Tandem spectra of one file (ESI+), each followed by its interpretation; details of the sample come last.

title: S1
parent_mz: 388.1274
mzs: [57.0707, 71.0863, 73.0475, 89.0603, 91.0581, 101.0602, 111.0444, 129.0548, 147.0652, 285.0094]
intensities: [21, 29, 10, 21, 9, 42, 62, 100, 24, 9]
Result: Fragments with one fitting formula: 129.0548 C6H9O3+, 111.0444 C6H7O2+, 101.0602 C5H9O2+, 89.0603 C4H9O2+, 71.0863 C5H11+. Commonly read as 89.0603 (polyethylene glycol unit), though other structures fit. RT = 46.7 min

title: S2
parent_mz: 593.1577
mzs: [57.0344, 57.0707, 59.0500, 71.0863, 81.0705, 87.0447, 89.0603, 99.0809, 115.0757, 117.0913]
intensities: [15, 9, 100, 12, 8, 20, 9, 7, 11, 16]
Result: Fragments with one fitting formula: 117.0913 C6H13O2+, 115.0757 C6H11O2+, 99.0809 C6H11O+, 89.0603 C4H9O2+, 87.0447 C4H7O2+, 81.0705 C6H9+, 71.0863 C5H11+, 59.0500 C3H7O+, 57.0707 C4H9+. RT = 46.7 min

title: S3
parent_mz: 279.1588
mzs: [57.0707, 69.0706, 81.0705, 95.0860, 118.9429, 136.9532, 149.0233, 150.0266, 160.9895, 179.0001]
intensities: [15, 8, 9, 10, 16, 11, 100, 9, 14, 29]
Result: Fragments with one fitting formula: 95.0860 C7H11+, 81.0705 C6H9+, 69.0706 C5H9+, 57.0707 C4H9+. RT = 46.7 min

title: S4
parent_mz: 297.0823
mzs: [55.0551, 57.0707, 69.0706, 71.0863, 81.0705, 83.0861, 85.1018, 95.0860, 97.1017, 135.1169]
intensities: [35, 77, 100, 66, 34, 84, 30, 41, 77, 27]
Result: Fragments with one fitting formula: 95.0860 C7H11+, 85.1018 C6H13+, 83.0861 C6H11+, 81.0705 C6H9+, 71.0863 C5H11+, 69.0706 C5H9+, 57.0707 C4H9+. RT = 46.7 min

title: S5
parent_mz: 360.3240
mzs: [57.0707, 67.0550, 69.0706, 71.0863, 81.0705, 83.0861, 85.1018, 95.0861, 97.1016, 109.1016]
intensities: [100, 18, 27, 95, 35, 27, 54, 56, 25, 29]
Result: Fragments with one fitting formula: 109.1016 C8H13+, 97.1016 C7H13+, 95.0861 C7H11+, 85.1018 C6H13+, 83.0861 C6H11+, 81.0705 C6H9+, 71.0863 C5H11+, 69.0706 C5H9+, 67.0550 C5H7+, 57.0707 C4H9+. RT = 46.7 min

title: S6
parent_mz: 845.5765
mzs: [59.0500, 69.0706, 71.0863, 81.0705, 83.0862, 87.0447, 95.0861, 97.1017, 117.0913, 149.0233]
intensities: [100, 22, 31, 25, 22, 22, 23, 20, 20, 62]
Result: Fragments with one fitting formula: 117.0913 C6H13O2+, 97.1017 C7H13+, 95.0861 C7H11+, 87.0447 C4H7O2+, 83.0862 C6H11+, 81.0705 C6H9+, 71.0863 C5H11+, 69.0706 C5H9+, 59.0500 C3H7O+. RT = 46.7 min

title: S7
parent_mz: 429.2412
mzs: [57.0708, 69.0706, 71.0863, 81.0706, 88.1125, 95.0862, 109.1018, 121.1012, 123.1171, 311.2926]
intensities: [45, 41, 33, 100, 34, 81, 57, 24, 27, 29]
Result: Fragments with one fitting formula: 123.1171 C9H15+, 121.1012 C9H13+, 109.1018 C8H13+, 95.0862 C7H11+, 88.1125 C5H14N+, 81.0706 C6H9+, 71.0863 C5H11+, 69.0706 C5H9+. RT = 46.8 min

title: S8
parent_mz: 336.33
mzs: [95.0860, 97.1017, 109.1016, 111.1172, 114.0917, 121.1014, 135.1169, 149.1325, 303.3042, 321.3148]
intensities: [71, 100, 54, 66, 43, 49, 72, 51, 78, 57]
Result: Fragments with one fitting formula: 135.1169 C10H15+, 121.1014 C9H13+, 114.0917 C6H12NO+, 111.1172 C8H15+, 109.1016 C8H13+, 97.1017 C7H13+, 95.0860 C7H11+. RT = 46.8 min

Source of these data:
Source: Theonella swinhoei
Instrument: Q Exactive
Preparation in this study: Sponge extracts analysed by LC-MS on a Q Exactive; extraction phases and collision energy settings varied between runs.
Study: Theonella swinhoei (white chemotype)
